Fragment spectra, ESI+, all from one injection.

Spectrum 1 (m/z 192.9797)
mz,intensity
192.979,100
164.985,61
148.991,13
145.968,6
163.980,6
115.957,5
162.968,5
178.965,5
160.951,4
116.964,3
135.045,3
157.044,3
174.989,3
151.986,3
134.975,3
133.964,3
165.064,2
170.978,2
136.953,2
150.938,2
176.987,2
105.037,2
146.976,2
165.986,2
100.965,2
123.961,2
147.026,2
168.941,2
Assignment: Likely inorganic or metal-containing ion. Estimated probability 0.80. Eluted at 13.8 min.

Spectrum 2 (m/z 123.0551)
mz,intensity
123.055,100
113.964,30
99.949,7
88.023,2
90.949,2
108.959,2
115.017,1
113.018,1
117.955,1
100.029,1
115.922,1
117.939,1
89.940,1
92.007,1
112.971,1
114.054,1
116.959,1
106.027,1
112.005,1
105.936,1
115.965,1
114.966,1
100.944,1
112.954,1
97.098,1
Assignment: Tentative composition C6H7N2O+. Eluted at 13.6 min.

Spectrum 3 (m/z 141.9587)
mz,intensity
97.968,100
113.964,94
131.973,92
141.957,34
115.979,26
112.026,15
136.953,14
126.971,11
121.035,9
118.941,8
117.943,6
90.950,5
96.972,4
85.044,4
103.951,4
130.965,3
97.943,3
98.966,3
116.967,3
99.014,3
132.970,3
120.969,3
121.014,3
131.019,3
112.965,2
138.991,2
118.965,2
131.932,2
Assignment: Likely inorganic or metal-containing ion. Estimated probability 0.80. Eluted at 13.7 min.

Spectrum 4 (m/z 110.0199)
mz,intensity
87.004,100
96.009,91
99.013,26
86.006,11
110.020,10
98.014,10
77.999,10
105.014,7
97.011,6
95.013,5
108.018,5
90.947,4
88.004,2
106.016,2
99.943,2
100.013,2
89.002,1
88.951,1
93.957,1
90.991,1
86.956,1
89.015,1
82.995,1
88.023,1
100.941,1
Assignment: Reads as magnesium adduct ion (MgC2H7O2Na+). This scan alone may not settle the call. Estimated probability 0.79. Eluted at 13.6 min.

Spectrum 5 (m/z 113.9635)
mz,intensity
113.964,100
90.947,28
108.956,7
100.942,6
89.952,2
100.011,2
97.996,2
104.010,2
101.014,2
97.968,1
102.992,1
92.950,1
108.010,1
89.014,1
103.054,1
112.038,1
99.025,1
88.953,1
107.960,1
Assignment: Likely inorganic or metal-containing ion. This scan alone may not settle the call. Estimated probability 0.78. Eluted at 13.6 min.

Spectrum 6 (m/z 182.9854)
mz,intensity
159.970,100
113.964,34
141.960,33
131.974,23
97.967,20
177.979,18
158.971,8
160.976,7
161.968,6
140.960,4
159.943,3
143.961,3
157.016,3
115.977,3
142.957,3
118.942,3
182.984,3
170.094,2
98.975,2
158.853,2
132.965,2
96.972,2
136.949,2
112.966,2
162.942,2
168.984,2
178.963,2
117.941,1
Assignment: Likely inorganic or metal-containing ion. Estimated probability 0.80. Eluted at 13.5 min.

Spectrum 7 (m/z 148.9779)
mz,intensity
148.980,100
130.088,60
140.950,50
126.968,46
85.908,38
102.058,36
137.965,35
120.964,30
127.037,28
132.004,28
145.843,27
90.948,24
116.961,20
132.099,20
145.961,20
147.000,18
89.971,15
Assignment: Likely inorganic or metal-containing ion. Estimated probability 0.65. Eluted at 13.8 min.

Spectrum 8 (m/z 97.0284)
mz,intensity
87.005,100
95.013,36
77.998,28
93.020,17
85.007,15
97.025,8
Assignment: Tentative composition C5H5O2+. This scan alone may not settle the call. Eluted at 13.5 min.

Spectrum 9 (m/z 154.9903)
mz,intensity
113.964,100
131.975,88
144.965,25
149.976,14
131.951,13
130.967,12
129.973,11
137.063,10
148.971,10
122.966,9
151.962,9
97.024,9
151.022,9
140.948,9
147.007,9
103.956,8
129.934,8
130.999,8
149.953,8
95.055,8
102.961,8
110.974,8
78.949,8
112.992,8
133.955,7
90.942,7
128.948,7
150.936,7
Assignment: Likely inorganic or metal-containing ion. Estimated probability 0.65. Eluted at 13.7 min.

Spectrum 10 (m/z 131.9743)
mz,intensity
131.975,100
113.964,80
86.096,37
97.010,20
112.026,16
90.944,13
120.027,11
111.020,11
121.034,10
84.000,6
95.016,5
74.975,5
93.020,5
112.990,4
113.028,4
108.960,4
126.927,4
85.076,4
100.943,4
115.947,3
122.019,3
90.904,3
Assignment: Reads as iron adduct ion (FeC2H6NO2+). Estimated probability 0.96. Eluted at 13.6 min.

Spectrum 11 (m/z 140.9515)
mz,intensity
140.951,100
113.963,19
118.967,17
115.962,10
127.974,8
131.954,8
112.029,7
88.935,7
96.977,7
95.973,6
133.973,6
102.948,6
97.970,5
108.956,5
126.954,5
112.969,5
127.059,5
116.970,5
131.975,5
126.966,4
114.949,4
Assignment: Likely inorganic or metal-containing ion. Estimated probability 0.65. Eluted at 13.4 min.

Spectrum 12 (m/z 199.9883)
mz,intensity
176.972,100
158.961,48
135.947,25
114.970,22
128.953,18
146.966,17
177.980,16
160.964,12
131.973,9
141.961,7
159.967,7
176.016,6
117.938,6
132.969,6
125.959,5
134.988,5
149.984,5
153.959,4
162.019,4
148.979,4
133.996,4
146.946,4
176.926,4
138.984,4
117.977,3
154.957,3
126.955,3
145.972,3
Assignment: Likely inorganic or metal-containing ion. Estimated probability 0.65. Eluted at 13.7 min.

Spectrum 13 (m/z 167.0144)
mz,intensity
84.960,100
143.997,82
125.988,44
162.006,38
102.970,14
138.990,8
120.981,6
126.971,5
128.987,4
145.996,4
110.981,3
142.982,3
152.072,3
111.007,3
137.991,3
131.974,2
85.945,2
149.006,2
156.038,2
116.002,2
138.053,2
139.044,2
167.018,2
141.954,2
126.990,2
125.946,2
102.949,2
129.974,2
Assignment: Likely inorganic or metal-containing ion. Estimated probability 0.80. Eluted at 13.6 min.

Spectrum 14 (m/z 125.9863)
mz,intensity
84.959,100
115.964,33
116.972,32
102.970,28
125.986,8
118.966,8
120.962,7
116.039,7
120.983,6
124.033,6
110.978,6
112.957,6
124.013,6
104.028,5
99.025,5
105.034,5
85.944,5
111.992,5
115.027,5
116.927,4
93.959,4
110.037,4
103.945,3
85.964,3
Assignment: Likely inorganic or metal-containing ion. Estimated probability 0.80. Eluted at 13.3 min.

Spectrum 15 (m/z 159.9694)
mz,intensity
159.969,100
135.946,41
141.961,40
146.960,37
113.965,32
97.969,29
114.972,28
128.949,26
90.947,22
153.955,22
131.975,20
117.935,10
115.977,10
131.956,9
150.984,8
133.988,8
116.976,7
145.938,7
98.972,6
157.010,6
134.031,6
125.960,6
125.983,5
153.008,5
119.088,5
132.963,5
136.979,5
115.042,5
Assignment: Likely inorganic or metal-containing ion. Estimated probability 0.80. Eluted at 13.7 min.

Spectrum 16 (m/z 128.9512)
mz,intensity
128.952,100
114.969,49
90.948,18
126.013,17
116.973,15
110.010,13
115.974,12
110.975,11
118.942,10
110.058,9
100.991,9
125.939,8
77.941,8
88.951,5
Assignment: Likely inorganic or metal-containing ion. Estimated probability 0.65. Eluted at 13.7 min.

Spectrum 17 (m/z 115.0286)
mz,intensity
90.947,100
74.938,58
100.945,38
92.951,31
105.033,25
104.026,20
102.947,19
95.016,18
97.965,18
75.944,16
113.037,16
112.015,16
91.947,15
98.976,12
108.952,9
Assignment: Likely inorganic or metal-containing ion. This scan alone may not settle the call. Estimated probability 0.77. Eluted at 13.5 min.

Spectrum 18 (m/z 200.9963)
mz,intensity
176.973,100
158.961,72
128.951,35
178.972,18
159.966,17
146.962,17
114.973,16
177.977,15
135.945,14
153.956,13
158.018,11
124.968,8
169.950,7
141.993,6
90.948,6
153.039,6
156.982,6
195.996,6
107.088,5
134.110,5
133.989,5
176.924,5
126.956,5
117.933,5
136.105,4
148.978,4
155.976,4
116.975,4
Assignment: Likely inorganic or metal-containing ion. Estimated probability 0.80. Eluted at 13.6 min.

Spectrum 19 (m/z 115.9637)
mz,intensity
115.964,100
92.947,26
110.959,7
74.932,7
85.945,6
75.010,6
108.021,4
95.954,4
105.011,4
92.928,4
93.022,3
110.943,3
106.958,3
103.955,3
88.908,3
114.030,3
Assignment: Likely inorganic or metal-containing ion. Estimated probability 0.65. Eluted at 13.4 min.

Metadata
Organism or sample type: Mus musculus
Mass spectrometer: maXis
Study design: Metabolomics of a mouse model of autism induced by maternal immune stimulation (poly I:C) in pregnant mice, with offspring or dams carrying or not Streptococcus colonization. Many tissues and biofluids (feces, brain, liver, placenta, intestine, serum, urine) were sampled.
Sample metadata: material: liver; treatment: poly I:C, Streptococcus
Project: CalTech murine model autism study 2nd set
